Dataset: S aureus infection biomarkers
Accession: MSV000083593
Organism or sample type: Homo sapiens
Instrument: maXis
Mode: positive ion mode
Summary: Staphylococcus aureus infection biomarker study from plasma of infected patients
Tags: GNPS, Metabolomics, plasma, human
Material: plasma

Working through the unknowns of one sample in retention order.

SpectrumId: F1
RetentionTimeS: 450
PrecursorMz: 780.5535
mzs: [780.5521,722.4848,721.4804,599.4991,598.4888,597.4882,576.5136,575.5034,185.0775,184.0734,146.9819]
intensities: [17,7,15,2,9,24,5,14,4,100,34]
ion: ["C42H80NNaO8P+ (precursor)",null,"C39H71NaO8P+ (C3H9N lost)",null,null,null,null,null,null,null,"C2H5NaO4P+"]
Assignment: Best ion formula, uncertain: C42H80NNaO8P+. Likely class: Glycerophospholipids. (p = 0.62)

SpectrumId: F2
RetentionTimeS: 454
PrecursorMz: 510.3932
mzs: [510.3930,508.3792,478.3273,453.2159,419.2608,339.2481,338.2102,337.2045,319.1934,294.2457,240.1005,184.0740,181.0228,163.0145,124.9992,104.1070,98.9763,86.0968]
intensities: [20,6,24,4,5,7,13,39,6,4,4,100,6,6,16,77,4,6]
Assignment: Ion formula C26H57NO6P+; adduct and structure open.

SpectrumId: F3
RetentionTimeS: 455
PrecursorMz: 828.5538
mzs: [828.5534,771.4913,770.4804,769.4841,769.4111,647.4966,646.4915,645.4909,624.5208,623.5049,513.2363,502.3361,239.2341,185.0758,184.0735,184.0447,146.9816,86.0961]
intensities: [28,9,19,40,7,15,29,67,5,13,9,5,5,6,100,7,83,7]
ion: ["C46H80NNaO8P+ (precursor)",null,null,null,null,null,null,null,null,null,"C27H39NaO6P+",null,"C16H31O+",null,null,null,"C2H5NaO4P+","C5H12N+"]
Assignment: Best ion formula, uncertain: C46H80NNaO8P+. Likely class: Glycerophospholipids. (p = 0.89)

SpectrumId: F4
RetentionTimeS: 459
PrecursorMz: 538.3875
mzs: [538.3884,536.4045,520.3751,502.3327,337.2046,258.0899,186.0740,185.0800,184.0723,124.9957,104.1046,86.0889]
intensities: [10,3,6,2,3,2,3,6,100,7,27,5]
ion: ["C27H57NO7P+ (precursor)",null,"C27H55NO6P+ (H2O lost)",null,null,null,null,"C9H13O4+",null,null,null,null]
Assignment: Tentatively the lipid LPC 19:0 (C27H56NO7P, [M+H]+). (p = 0.54)

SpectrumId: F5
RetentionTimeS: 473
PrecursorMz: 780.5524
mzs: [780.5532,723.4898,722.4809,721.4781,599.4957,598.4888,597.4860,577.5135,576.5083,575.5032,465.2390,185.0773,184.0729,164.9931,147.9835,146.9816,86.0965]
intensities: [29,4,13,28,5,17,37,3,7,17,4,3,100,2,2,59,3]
ion: ["C42H80NNaO8P+ (precursor)",null,null,"C39H71NaO8P+ (C3H9N lost)",null,null,null,null,null,null,null,null,null,null,null,"C2H5NaO4P+",null]
Assignment: Best ion formula, uncertain: C42H80NNaO8P+. (p = 0.62)

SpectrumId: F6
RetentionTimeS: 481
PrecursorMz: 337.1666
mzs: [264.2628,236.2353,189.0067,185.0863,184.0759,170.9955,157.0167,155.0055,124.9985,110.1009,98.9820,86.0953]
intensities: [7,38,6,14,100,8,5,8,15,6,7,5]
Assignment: Reads as metal adduct ion. This scan alone may not settle the call. (p = 0.65)

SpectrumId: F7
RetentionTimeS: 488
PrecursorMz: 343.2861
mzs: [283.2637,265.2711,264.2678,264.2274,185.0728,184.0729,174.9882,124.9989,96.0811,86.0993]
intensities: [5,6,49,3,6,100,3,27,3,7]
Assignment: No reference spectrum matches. Formula candidates: C21H35N4+ (55% of fragment height).

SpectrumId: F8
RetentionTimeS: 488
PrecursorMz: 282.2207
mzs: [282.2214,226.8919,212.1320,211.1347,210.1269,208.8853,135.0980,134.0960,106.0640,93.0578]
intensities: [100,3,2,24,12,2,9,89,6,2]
ion: ["C20H28N+ (precursor)",null,null,null,"C15H16N+ (C5H12 lost)",null,null,"C9H12N+","C7H8N+",null]
Assignment: Tentatively N-phenyl-4-(2,4,4-trimethylpentan-2-yl)aniline, CC(C)(C)CC(C)(C)c1ccc(Nc2ccccc2)cc1 (C20H27N, [M+H]+). Likely class: Benzene and substituted derivatives. (p = 0.58).
Candidates for C20H27N [M+H]+, with the chance of each: N-phenyl-4-(2,4,4-trimethylpentan-2-yl)aniline, CC(C)(C)CC(C)(C)c1ccc(Nc2ccccc2)cc1 58%; DBDPA, CC(C)(C)c1ccc(Nc2ccc(C(C)(C)C)cc2)cc1 10%; 4-(2-methylheptan-2-yl)-N-phenylaniline, CCCCCC(C)(C)c1ccc(Nc2ccccc2)cc1 6%; none of these 26%

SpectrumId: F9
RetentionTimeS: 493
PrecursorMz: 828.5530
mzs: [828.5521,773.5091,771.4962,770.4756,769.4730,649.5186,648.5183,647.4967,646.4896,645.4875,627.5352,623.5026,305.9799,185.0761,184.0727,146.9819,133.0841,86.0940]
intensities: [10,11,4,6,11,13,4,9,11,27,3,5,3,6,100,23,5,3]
ion: ["C46H80NNaO8P+ (precursor)",null,"C43H73NaO8P+ (C3H7N lost)","C42H70NNaO8P+ (C4H10 lost)","C43H71NaO8P+ (C3H9N lost)",null,null,null,null,null,null,null,null,null,null,"C2H5NaO4P+",null,null]
Assignment: Best ion formula, uncertain: C46H80NNaO8P+. (p = 0.89)

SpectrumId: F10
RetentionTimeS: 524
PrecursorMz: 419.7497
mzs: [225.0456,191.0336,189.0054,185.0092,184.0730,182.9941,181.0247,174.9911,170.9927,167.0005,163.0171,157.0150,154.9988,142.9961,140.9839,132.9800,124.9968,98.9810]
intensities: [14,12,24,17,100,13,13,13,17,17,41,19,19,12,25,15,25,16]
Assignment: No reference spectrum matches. Formula: undetermined. Fragments with one fitting formula: 142.9961 C5H3O5+.

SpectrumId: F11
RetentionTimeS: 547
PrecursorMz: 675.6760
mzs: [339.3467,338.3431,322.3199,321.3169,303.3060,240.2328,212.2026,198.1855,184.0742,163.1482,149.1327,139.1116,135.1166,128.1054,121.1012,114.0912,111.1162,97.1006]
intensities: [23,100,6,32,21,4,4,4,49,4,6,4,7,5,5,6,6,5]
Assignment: The ion at 338.3431 would be the monomer if this is a proton-bound dimer. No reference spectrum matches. Formula candidates: C44H87N2O2+ (91% of fragment height). Fragments with one fitting formula: 149.1327 C11H17+, 135.1166 C10H15+, 111.1162 C8H15+.

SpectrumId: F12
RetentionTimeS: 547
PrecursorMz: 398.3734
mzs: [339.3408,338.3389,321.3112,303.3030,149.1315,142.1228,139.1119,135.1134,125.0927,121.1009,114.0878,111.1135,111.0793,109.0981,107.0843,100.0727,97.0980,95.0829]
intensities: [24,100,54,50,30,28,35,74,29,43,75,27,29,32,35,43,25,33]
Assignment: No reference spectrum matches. Formula: undetermined. Fragments with one fitting formula: 121.1009 C9H13+.

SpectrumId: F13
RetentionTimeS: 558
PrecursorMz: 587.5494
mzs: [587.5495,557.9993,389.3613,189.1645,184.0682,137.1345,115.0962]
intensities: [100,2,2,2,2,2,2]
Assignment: Ion formula C36H72N2NaO2+; adduct and structure open. This ion alone may not settle the call.

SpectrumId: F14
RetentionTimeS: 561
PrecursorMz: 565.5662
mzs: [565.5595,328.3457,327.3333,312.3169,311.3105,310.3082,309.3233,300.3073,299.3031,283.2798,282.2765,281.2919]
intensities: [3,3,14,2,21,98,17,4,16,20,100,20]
ion: ["C36H73N2O2+ (precursor)",null,"C20H43N2O+",null,null,"C20H40NO+","C20H41N2+",null,"C18H39N2O+",null,"C18H36NO+","C18H37N2+"]
Assignment: [M+H]+ of C36H72N2O2; probably N-[2-(hexadecanoylamino)ethyl]octadecanamide, CCCCCCCCCCCCCCCCCC(=O)NCCNC(=O)CCCCCCCCCCCCCCC or a near isomer. (p = 0.73).
Candidates for C36H72N2O2 [M+H]+, with the chance of each: N-[2-(hexadecanoylamino)ethyl]octadecanamide, CCCCCCCCCCCCCCCCCC(=O)NCCNC(=O)CCCCCCCCCCCCCCC 73%; none of these 27%

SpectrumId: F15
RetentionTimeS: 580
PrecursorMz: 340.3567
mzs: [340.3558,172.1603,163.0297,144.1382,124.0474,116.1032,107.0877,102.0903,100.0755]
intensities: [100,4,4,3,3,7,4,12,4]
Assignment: Best ion formula, uncertain: C22H46NO+.

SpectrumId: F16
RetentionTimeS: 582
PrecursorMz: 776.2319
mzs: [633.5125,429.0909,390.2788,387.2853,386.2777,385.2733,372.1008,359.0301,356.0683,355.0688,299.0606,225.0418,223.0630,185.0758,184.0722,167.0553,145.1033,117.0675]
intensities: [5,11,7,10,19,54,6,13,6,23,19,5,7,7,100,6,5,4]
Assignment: Reads as siloxane background ion. This scan alone may not settle the call. (p = 0.93)

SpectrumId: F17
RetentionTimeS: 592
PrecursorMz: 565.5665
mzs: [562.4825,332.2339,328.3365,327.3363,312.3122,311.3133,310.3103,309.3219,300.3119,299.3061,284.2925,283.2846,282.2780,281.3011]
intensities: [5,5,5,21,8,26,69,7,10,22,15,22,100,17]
ion: [null,null,null,"C20H43N2O+",null,null,"C20H40NO+",null,null,"C18H39N2O+","C18H38NO+",null,"C18H36NO+",null]
Assignment: [M+H]+ of C36H72N2O2; probably N-[2-(hexadecanoylamino)ethyl]octadecanamide, CCCCCCCCCCCCCCCCCC(=O)NCCNC(=O)CCCCCCCCCCCCCCC or a near isomer. (p = 0.71).
Candidates for C36H72N2O2 [M+H]+, with the chance of each: N-[2-(hexadecanoylamino)ethyl]octadecanamide, CCCCCCCCCCCCCCCCCC(=O)NCCNC(=O)CCCCCCCCCCCCCCC 71%; none of these 29%

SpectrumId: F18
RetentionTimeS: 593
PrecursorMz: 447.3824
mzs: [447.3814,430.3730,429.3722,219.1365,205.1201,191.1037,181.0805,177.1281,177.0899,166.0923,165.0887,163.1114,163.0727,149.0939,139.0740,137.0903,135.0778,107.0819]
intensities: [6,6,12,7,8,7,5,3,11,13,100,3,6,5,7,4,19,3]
ion: ["C29H51O3+ (precursor)",null,"C29H49O2+ (H2O lost)","C14H19O2+","C13H17O2+",null,null,null,"C11H13O2+",null,"C10H13O2+",null,null,null,"C8H11O2+",null,null,null]
Assignment: C29H51O3+; most likely C29H50O3 as [M+H]+. No structure assigned. Likely class: Prenol lipids. (p = 0.84).
Candidates for C29H50O3 [M+H]+, with the chance of each: Tocopherylquinone, CC1=C(C)C(=O)C(CCC(C)(O)CCCC(C)CCCC(C)CCCC(C)C)=C(C)C1=O 50%; CC1=C(C)C(=O)C2(CCC(C)CCCC(C)CCCC(C)CCCC(C)C)OC2(C)C1=O 6%; CC1=C(C)C2=C(CCC(C)(CCCC(C)CCCC(C)CCCC(C)C)O2)C(C)(O)C1=O 6%; Cc1c(O)c(C)c2c(c1CO)OC(C)(CCCC(C)CCCC(C)CCCC(C)C)CC2 5%; CC1=C(C)C(C)(O)C(=O)C2=C1OC(C)(CCCC(C)CCCC(C)CCCC(C)C)CC2 4%; none of these 29%

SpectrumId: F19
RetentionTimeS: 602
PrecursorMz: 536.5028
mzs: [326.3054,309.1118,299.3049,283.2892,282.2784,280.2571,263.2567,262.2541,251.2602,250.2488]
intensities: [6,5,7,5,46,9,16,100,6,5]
ion: ["C20H40NO2+",null,null,null,"C18H36NO+",null,null,"C18H32N+",null,null]
Assignment: Tentatively the lipid Cer 34:2;O2 (C34H65NO3, [M+H]+). (p = 0.52)

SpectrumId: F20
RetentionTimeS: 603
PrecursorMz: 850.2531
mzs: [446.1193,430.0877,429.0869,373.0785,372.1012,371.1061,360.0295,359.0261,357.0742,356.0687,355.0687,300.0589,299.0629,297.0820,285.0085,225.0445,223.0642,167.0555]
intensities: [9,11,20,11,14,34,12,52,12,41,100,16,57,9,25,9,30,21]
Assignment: Reads as siloxane background ion. (p = 0.95)

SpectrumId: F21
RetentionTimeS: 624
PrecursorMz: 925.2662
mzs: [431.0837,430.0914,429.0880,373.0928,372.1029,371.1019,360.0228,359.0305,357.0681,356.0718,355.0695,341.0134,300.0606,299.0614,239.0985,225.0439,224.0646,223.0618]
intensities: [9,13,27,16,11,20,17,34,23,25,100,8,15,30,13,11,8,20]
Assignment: Reads as siloxane background ion. (p = 0.95)

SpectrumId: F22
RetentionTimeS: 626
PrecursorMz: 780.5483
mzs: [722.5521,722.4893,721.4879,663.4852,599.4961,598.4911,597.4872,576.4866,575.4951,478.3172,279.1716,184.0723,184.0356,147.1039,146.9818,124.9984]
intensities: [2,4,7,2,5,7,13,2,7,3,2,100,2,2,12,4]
ion: [null,null,null,null,null,null,null,null,null,null,null,null,null,null,"C2H5NaO4P+",null]
Assignment: Best ion formula, uncertain: C42H80NNaO8P+. (p = 0.62)

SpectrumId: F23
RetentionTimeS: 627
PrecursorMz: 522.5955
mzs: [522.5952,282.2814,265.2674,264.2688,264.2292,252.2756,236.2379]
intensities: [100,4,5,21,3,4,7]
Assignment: Best ion formula, uncertain: C36H76N+.

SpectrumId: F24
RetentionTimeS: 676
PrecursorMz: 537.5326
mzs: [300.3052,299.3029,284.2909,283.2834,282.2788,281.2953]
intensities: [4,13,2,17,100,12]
ion: [null,"C18H39N2O+",null,null,"C18H36NO+","C18H37N2+"]
Assignment: [M+H]+ of C34H68N2O2; a weak lead is N-[2-(hexadecanoylamino)ethyl]hexadecanamide, CCCCCCCCCCCCCCCC(=O)NCCNC(=O)CCCCCCCCCCCCCCC or something close to it. Likely class: Fatty Acyls. (p = 0.68).
Candidates for C34H68N2O2 [M+H]+, with the chance of each: N-[2-(hexadecanoylamino)ethyl]hexadecanamide, CCCCCCCCCCCCCCCC(=O)NCCNC(=O)CCCCCCCCCCCCCCC 68%; none of these 32%

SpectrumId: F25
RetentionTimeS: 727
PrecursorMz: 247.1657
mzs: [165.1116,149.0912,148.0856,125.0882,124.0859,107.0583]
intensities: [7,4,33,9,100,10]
ion: ["C8H13N4+ (C4H6N2 lost)",null,"C8H10N3+ (C4H9N3 lost)",null,"C6H10N3+",null]
Assignment: Best ion formula, uncertain: C12H19N6+. (p = 0.74)
